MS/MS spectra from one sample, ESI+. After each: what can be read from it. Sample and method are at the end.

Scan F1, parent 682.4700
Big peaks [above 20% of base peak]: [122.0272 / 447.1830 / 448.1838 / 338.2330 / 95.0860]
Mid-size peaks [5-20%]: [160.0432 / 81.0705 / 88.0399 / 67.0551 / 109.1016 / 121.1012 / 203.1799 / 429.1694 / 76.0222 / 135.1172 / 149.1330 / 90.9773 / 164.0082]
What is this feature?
Fragments with one fitting formula: 149.1330 C11H17+, 135.1172 C10H15+, 121.1012 C9H13+, 109.1016 C8H13+, 95.0860 C7H11+, 88.0399 C3H6NO2+, 81.0705 C6H9+. Formula: undetermined. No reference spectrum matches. Observed at 54.2 min.

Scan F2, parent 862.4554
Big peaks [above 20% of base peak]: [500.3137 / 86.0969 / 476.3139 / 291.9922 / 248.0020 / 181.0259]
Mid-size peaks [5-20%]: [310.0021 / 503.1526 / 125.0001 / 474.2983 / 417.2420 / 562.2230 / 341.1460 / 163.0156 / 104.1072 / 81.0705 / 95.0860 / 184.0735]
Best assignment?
Fragments with one fitting formula: 104.1072 C5H14NO+, 95.0860 C7H11+, 86.0969 C5H12N+, 81.0705 C6H9+. Formula: undetermined. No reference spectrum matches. Observed at 54.3 min.

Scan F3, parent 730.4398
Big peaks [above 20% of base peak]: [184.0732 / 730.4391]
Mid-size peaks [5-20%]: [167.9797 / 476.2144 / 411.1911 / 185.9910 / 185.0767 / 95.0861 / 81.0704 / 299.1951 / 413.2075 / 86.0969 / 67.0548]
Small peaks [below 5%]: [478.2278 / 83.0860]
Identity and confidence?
Fragments with one fitting formula: 95.0861 C7H11+, 86.0969 C5H12N+, 81.0704 C6H9+, 67.0548 C5H7+. Formula: undetermined. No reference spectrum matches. Observed at 54.4 min.

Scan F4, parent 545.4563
Big peaks [above 20% of base peak]: [95.0860 [C7H11+] / 81.0704 [C6H9+] / 67.0549 [C5H7+] / 109.1015 [C8H13+] / 69.0705 [C5H9+] / 135.1168 [C10H15+] / 97.1016 [C7H13+] / 121.1013 [C9H13+] / 83.0860 [C6H11+] / 93.0703 [C7H9+] / 123.1169 [C9H15+]]
Mid-size peaks [5-20%]: [107.0858 [C8H11+] / 79.0548 [C6H7+] / 149.1324 [C11H17+] / 55.0550 [C4H7+] / 137.1323 [C10H17+] / 237.2210 [C16H29O+] / 139.1116 [C9H15O+]]
Annotation?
Tentative composition C35H61O4+. Confidence 0.70. Observed at 54.4 min.

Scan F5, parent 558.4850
Big peaks [above 20% of base peak]: [558.4860 [C34H65NNaO3+ (precursor)] / 59.0499 [C3H7O+] / 117.0911 [C6H13O2+]]
Mid-size peaks [5-20%]: [67.0130 / 86.0969 [C5H12N+]]
Small peaks [below 5%]: [57.0344 [C3H5O+] / 175.1332 [C9H19O3+] / 81.0704 [C6H9+] / 184.0732]
What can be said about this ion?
Probably Cer 34:2;O2, C34H65NO3, as [M+Na]+. This ion alone may not settle the call. Confidence 0.80. Observed at 54.4 min.

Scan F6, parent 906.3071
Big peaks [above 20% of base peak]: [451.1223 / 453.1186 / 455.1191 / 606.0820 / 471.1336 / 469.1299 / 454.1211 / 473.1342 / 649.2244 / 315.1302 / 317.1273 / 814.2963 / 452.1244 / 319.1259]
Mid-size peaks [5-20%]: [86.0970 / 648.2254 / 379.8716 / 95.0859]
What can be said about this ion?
Fragments with one fitting formula: 95.0859 C7H11+, 86.0970 C5H12N+. Formula: undetermined. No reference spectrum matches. Observed at 54.4 min.

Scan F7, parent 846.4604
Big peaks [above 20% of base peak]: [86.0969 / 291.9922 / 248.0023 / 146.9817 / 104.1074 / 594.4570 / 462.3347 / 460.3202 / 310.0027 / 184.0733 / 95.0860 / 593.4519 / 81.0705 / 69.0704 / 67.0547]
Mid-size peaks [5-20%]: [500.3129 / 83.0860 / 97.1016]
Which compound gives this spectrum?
Fragments with one fitting formula: 104.1074 C5H14NO+, 97.1016 C7H13+, 95.0860 C7H11+, 86.0969 C5H12N+, 83.0860 C6H11+, 81.0705 C6H9+, 69.0704 C5H9+, 67.0547 C5H7+. Formula: undetermined. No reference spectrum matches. Observed at 54.5 min.

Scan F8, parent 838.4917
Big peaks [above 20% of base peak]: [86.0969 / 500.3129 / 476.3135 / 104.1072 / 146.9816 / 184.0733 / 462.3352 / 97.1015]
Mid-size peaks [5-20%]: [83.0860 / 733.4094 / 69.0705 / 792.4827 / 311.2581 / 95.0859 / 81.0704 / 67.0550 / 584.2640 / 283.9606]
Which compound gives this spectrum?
Fragments with one fitting formula: 104.1072 C5H14NO+, 97.1015 C7H13+, 95.0859 C7H11+, 86.0969 C5H12N+, 83.0860 C6H11+, 81.0704 C6H9+, 69.0705 C5H9+, 67.0550 C5H7+. Formula: undetermined. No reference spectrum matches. Observed at 54.6 min.

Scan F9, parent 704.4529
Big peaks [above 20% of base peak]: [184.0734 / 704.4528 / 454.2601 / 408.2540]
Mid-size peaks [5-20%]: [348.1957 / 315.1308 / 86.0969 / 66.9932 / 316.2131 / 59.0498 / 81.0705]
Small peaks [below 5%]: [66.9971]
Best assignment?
Fragments with one fitting formula: 86.0969 C5H12N+, 81.0705 C6H9+, 59.0498 C3H7O+. Formula: undetermined. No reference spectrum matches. Observed at 54.7 min.

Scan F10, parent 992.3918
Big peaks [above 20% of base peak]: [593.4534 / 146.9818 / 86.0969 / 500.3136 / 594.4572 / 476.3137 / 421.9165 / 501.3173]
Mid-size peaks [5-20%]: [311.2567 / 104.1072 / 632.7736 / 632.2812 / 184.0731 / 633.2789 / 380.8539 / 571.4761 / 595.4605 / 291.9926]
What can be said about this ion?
Fragments with one fitting formula: 104.1072 C5H14NO+, 86.0969 C5H12N+. Formula: undetermined. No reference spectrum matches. Observed at 54.7 min.

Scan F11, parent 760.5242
Big peaks [above 20% of base peak]: [146.9817 [C2H5NaO4P+] / 577.4591 / 86.0970 [C5H12N+] / 83.0861 [C6H11+] / 97.1016 [C7H13+] / 69.0705 [C5H9+] / 701.4519 [C39H67NaO7P+ (C3H9N lost)]]
Mid-size peaks [5-20%]: [555.4778 / 111.1171 [C8H15+] / 57.0706 [C4H9+] / 95.0860 [C7H11+] / 81.0704 [C6H9+] / 55.0550 [C4H7+] / 109.1015 [C8H13+] / 578.4622 / 71.0861 [C5H11+] / 184.0734 / 67.0549 [C5H7+]]
Identity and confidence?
Ion C42H76NNaO7P+, likely [M+Na]+ of C42H76NO7P; structure open. Likely class: Glycerophospholipids. Confidence 0.83. Observed at 54.7 min.

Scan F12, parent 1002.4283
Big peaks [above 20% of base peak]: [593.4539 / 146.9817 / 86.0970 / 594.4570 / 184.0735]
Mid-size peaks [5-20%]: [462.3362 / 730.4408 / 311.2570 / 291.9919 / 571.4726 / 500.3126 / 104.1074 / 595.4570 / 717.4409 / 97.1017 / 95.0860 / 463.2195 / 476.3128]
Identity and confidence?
Fragments with one fitting formula: 104.1074 C5H14NO+, 97.1017 C7H13+, 95.0860 C7H11+, 86.0970 C5H12N+. Formula: undetermined. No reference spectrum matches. Observed at 54.8 min.

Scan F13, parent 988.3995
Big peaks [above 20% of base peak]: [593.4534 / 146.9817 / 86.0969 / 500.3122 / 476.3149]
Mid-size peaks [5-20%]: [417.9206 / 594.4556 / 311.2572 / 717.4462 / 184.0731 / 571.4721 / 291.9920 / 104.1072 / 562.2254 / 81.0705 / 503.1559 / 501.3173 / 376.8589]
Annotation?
Fragments with one fitting formula: 104.1072 C5H14NO+, 86.0969 C5H12N+, 81.0705 C6H9+. Formula: undetermined. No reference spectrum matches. Observed at 54.8 min.

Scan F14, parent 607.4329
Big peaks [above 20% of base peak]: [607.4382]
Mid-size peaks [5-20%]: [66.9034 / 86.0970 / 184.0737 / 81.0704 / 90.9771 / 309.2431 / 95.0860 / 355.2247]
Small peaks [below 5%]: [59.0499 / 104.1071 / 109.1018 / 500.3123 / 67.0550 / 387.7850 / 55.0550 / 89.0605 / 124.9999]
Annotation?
Fragments with one fitting formula: 109.1018 C8H13+, 104.1071 C5H14NO+, 95.0860 C7H11+, 89.0605 C4H9O2+, 86.0970 C5H12N+, 81.0704 C6H9+, 67.0550 C5H7+. Formula: undetermined. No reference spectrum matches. Observed at 54.9 min.

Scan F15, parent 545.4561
Big peaks [above 20% of base peak]: [95.0860 [C7H11+] / 81.0704 [C6H9+] / 109.1015 [C8H13+] / 67.0549 [C5H7+] / 69.0705 [C5H9+] / 121.1014 [C9H13+] / 97.1016 [C7H13+] / 135.1168 [C10H15+] / 83.0861 [C6H11+] / 93.0704 [C7H9+] / 123.1170 [C9H15+]]
Mid-size peaks [5-20%]: [107.0859 [C8H11+] / 55.0550 [C4H7+] / 79.0548 [C6H7+] / 149.1324 [C11H17+] / 237.2213 [C16H29O+] / 137.1324 [C10H17+] / 139.1116 [C9H15O+]]
Which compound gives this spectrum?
Tentative composition C35H61O4+. Confidence 0.70. Observed at 54.9 min.

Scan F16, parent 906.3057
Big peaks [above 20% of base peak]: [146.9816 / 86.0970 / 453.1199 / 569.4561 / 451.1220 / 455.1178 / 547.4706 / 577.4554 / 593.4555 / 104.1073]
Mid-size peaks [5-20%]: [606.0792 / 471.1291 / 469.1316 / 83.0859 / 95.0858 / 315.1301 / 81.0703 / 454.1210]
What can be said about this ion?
Fragments with one fitting formula: 104.1073 C5H14NO+, 95.0858 C7H11+, 86.0970 C5H12N+, 83.0859 C6H11+, 81.0703 C6H9+. Formula: undetermined. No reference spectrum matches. Observed at 54.9 min.

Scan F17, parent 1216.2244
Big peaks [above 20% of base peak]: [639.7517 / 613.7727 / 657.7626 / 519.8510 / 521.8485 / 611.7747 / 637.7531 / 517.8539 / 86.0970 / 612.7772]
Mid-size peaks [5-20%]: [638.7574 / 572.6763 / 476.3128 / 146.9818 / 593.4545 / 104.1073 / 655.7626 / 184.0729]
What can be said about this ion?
Fragments with one fitting formula: 104.1073 C5H14NO+, 86.0970 C5H12N+. Formula: undetermined. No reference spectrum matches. Observed at 54.9 min.

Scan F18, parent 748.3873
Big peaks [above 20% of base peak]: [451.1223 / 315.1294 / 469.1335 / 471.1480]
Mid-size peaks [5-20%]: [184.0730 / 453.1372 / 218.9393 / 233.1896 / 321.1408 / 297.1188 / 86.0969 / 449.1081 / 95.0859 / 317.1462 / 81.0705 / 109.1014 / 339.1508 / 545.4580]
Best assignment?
Fragments with one fitting formula: 109.1014 C8H13+, 95.0859 C7H11+, 86.0969 C5H12N+, 81.0705 C6H9+. Formula: undetermined. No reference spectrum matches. Observed at 55.0 min.

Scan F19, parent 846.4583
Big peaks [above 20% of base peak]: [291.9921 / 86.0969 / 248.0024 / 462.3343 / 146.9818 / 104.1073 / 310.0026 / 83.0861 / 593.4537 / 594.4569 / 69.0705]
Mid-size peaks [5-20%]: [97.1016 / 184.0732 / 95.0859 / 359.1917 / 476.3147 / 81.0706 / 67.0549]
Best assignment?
Fragments with one fitting formula: 104.1073 C5H14NO+, 97.1016 C7H13+, 95.0859 C7H11+, 86.0969 C5H12N+, 83.0861 C6H11+, 81.0706 C6H9+, 69.0705 C5H9+, 67.0549 C5H7+. Formula: undetermined. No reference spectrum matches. Observed at 55.0 min.

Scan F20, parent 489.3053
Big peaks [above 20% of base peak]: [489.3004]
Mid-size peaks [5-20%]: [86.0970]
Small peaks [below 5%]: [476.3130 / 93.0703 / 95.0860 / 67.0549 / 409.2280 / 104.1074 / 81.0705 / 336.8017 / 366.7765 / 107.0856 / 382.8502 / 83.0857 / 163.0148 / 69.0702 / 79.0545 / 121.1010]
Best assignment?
Fragments with one fitting formula: 107.0856 C8H11+, 104.1074 C5H14NO+, 95.0860 C7H11+, 93.0703 C7H9+, 86.0970 C5H12N+, 83.0857 C6H11+, 81.0705 C6H9+, 79.0545 C6H7+, 69.0702 C5H9+, 67.0549 C5H7+. Formula: undetermined. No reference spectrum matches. Observed at 55.0 min.

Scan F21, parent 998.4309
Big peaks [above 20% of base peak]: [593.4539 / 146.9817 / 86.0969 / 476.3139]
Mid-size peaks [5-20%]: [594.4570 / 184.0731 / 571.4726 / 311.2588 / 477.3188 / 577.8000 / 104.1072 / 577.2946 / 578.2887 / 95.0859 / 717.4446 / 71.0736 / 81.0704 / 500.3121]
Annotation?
Fragments with one fitting formula: 104.1072 C5H14NO+, 95.0859 C7H11+, 86.0969 C5H12N+, 81.0704 C6H9+. Formula: undetermined. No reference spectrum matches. Observed at 55.1 min.

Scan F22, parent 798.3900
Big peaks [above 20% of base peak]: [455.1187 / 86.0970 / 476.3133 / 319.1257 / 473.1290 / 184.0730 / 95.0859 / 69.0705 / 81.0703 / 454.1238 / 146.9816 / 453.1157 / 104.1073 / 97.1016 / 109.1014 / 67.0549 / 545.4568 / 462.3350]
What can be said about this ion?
Fragments with one fitting formula: 109.1014 C8H13+, 104.1073 C5H14NO+, 97.1016 C7H13+, 95.0859 C7H11+, 86.0970 C5H12N+, 81.0703 C6H9+, 69.0705 C5H9+, 67.0549 C5H7+. Formula: undetermined. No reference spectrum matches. Observed at 55.2 min.

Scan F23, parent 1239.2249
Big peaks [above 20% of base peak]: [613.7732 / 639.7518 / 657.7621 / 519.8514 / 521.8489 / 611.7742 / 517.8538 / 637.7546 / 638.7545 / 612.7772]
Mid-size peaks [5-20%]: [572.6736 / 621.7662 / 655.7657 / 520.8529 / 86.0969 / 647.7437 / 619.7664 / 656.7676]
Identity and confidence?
Fragments with one fitting formula: 86.0969 C5H12N+. Formula: undetermined. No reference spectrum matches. Observed at 55.2 min.

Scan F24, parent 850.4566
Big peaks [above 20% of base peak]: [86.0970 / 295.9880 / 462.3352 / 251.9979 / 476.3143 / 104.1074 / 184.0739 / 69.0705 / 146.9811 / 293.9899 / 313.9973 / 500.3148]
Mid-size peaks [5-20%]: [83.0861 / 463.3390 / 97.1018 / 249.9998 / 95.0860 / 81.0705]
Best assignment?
Fragments with one fitting formula: 104.1074 C5H14NO+, 97.1018 C7H13+, 95.0860 C7H11+, 86.0970 C5H12N+, 83.0861 C6H11+, 81.0705 C6H9+, 69.0705 C5H9+. Formula: undetermined. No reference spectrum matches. Observed at 55.4 min.

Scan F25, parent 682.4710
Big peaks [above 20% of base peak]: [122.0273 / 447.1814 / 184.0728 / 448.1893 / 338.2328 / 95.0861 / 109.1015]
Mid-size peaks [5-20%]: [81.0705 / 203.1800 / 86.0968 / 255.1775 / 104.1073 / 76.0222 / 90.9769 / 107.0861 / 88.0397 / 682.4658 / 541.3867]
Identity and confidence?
Fragments with one fitting formula: 109.1015 C8H13+, 107.0861 C8H11+, 104.1073 C5H14NO+, 95.0861 C7H11+, 88.0397 C3H6NO2+, 86.0968 C5H12N+, 81.0705 C6H9+. Formula: undetermined. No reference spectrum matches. Observed at 55.4 min.

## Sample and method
Sample origin: Bathymodiolus childressi
Instrument: Q Exactive
Preparation in this study: Gill tissue extracted for lipids and secondary metabolites; LC-MS/MS on a Q Exactive.
Material: gill tissue
Title: Bathymodiolus comp
